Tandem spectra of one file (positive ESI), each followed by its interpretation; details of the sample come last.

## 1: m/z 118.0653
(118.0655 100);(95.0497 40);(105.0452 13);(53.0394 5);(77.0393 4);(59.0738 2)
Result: Best ion formula, uncertain: C8H8N+. It comes off at 23.0 min. Energy setting: 35.

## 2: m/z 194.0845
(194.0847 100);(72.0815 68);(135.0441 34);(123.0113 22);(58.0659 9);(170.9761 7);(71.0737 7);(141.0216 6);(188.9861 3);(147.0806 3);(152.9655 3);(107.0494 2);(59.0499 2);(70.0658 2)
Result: Best ion formula, uncertain: C7H16NO3S+. It comes off at 23.0 min. Energy setting: 35.
Fragment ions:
  m/z 58.0659 C3H8N+
  m/z 72.0815 C4H10N+
  m/z 123.0113 C3H7O3S+ loss of C4H9N
  m/z 194.0847 C7H16NO3S+ precursor

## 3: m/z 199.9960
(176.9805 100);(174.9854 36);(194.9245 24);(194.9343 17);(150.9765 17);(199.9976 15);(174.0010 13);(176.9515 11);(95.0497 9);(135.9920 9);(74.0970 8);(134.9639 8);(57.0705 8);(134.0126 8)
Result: Likely inorganic or metal-containing ion. It comes off at 23.0 min. Energy setting: 35.

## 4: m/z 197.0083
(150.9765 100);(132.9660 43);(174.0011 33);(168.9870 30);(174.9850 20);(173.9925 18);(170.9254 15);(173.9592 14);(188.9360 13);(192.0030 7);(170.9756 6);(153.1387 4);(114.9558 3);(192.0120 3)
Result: Likely inorganic or metal-containing ion. It comes off at 23.0 min. Energy setting: 35.

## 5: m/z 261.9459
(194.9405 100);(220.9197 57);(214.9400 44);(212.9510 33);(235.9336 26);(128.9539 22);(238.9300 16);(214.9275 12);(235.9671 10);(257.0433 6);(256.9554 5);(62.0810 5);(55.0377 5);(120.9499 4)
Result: Likely inorganic or metal-containing ion. It comes off at 23.0 min. Energy setting: 35.

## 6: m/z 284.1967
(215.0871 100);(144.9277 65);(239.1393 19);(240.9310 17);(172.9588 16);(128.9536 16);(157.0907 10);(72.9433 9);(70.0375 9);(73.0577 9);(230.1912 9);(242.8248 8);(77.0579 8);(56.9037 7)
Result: Likely inorganic or metal-containing ion. A better scan would help confirm this. It comes off at 22.9 min. Energy setting: 35.

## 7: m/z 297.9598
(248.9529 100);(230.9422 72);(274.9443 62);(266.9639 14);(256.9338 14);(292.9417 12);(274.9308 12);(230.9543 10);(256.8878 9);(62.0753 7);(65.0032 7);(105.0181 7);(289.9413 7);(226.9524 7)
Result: Likely inorganic or metal-containing ion. It comes off at 23.1 min. Energy setting: 35.

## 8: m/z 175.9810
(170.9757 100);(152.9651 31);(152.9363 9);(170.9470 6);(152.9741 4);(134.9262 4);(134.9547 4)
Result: Likely inorganic or metal-containing ion. It comes off at 23.1 min. Energy setting: 35.

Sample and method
Acquired on: Q Exactive
Study design: Stable-isotope probing of natural marine microbial communities from Puget Sound seawater spiked with 13C7,15N-labelled homarine. Particulate samples were collected over a time course (0 to 96 hours) to track homarine degradation products, with unamended seawater as control.
This injection: treatment: 13C7,15N-labelled homarine; setting: Puget Sound seawater, 8 m depth, summer; latitude and longitude as deposited: 48.15 N, 123.01 W; method: HILIC positive mode DDA; material: marine particulate matter on filter; time: 24 hours; dose: 90 nM
Project: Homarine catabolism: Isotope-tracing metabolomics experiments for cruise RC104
